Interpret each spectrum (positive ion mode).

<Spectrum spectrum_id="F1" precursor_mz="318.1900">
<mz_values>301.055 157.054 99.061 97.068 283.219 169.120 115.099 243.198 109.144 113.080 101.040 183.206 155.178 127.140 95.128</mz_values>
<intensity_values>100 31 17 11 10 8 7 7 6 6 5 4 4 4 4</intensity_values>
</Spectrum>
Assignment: The ion is C15H28NO6+. This scan alone may not settle the call. Some main peaks are unassigned, so the spectrum may be mixed. tR 11.9 min.

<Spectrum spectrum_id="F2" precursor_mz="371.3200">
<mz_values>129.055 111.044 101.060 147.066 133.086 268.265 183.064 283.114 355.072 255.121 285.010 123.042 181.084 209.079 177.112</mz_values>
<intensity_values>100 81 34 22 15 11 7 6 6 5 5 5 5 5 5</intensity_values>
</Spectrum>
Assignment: Reads as siloxane background ion. This scan alone may not settle the call. Confidence 0.93. tR 11.9 min.

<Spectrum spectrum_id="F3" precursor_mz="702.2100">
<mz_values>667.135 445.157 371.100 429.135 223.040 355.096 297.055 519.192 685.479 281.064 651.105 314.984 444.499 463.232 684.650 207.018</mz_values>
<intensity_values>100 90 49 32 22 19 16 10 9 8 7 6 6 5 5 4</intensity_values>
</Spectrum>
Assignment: Reads as siloxane background ion. This scan alone may not settle the call. Confidence 0.93. tR 11.9 min.

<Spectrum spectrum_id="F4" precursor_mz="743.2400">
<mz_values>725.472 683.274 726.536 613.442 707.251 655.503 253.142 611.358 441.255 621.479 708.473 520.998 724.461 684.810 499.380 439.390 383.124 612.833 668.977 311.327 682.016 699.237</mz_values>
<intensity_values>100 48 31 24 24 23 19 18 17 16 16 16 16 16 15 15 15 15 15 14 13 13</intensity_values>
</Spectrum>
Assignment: Best ion formula, uncertain: C33H43O19+. This scan alone may not settle the call. tR 12.0 min.

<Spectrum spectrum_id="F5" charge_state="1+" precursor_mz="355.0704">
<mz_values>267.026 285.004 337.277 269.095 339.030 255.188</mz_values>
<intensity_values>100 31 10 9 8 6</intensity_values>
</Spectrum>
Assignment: Reads as inorganic or metal-containing ion. This scan alone may not settle the call. Confidence 0.76. tR 12.0 min.

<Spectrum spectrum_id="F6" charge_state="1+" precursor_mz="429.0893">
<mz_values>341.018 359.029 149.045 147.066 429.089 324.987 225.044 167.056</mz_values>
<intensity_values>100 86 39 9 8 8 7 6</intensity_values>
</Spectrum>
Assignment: Reads as siloxane background ion. Confidence 0.95. tR 12.0 min.

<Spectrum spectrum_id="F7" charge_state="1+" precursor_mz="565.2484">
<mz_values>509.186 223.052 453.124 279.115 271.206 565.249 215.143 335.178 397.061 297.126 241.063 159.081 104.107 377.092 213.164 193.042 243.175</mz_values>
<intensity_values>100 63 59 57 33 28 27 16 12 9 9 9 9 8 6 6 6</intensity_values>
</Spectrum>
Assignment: Best ion formula, uncertain: C29H43O7P2+. Confidence 0.58. tR 12.2 min.
Assigned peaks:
565.249 = C29H43O7P2+ (precursor)
509.186 = C25H35O7P2+
453.124 = C21H27O7P2+
397.061 = C17H19O7P2+
377.092 = C15H23O7P2+
297.126 = C15H22O4P+
279.115 = C15H20O3P+
271.206 = C19H27O+
243.175 = C17H23O+
241.063 = C11H14O4P+
223.052 = C11H12O3P+
215.143 = C15H19O+
213.164 = C16H21+
159.081 = C11H11O+

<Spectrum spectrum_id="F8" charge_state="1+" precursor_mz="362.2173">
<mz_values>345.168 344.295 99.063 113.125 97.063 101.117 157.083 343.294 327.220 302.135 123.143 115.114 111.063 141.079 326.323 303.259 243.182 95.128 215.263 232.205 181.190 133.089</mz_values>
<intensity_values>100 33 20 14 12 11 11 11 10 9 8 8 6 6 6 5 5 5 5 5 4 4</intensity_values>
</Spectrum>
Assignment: The ion is C17H32NO7+. This scan alone may not settle the call. tR 12.5 min.

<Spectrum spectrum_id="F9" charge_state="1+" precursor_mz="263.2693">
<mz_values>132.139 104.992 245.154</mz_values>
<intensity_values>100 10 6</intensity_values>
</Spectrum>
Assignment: Best ion formula, uncertain: C14H35N2O2+. Confidence 0.74. tR 12.5 min.
Assigned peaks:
132.139 = C7H18NO+

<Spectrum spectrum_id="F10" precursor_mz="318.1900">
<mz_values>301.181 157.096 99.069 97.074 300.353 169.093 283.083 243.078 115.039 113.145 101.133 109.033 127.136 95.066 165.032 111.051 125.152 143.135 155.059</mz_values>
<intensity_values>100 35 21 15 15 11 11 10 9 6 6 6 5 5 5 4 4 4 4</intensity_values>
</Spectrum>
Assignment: The ion is C15H28NO6+. This scan alone may not settle the call. Some main peaks are unassigned, so the spectrum may be mixed. tR 12.5 min.

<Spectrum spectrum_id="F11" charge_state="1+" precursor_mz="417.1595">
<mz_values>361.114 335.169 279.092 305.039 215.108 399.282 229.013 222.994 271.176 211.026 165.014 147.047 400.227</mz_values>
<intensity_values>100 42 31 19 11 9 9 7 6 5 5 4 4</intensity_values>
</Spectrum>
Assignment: Best ion formula, uncertain: C19H31O6P2+. This scan alone may not settle the call. tR 12.8 min.

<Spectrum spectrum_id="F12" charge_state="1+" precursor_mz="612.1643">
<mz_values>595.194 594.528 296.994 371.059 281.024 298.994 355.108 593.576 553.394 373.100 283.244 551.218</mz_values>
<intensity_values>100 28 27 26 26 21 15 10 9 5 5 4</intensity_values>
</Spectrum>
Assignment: Reads as siloxane background ion. This scan alone may not settle the call. Confidence 0.92. tR 12.8 min.

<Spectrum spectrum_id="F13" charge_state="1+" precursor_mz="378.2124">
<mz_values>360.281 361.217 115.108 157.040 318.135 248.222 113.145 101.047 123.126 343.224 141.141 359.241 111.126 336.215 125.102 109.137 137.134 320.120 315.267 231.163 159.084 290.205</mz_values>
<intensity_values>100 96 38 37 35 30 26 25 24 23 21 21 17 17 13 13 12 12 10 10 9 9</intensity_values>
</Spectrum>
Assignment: Best ion formula, uncertain: C17H32NO8+. This scan alone may not settle the call. tR 12.9 min.

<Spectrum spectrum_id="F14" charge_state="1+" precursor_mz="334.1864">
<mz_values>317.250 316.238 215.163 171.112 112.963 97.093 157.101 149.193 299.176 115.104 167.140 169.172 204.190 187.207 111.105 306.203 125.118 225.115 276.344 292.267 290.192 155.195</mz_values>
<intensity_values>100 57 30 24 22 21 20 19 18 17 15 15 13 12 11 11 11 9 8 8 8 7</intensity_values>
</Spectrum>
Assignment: Best ion formula, uncertain: C15H28NO7+. This scan alone may not settle the call. tR 12.9 min.

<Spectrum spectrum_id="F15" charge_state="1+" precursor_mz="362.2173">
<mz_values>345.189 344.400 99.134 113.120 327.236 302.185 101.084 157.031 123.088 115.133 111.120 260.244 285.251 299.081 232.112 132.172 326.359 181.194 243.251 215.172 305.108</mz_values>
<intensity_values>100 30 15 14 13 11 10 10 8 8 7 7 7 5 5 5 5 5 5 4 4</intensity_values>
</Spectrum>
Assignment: The ion is C17H32NO7+. This scan alone may not settle the call. tR 12.9 min.

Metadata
Instrument: LTQ Velos ETD
This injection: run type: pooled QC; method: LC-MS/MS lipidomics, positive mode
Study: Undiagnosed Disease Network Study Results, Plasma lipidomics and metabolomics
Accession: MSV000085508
